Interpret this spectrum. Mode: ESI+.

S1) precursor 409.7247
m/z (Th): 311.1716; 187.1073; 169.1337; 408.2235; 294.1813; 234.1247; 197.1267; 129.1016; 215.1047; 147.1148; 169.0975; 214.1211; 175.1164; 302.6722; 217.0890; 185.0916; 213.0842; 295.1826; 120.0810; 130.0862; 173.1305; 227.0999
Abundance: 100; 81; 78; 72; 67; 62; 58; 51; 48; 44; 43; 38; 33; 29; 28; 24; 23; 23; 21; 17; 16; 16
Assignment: Low-mass fragments fit 169.1337 C9H17N2O+, 130.0862 C6H12NO2+, 120.0810 C8H10N+. Possible markers: 120.0810 (phenylalanine immonium). Retention 198 s.

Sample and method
Sample origin: Mus musculus
Mass spectrometer: maXis
Material: colon
Health: healthy
Method: C18 reverse phase, ESI positive, maXis Impact HD
Extract: methanol-water (7:3)
Background: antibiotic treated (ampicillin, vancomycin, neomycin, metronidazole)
Treatment: gavage of Taurocholic acid
Title: Antibiotic Mice All Tissue
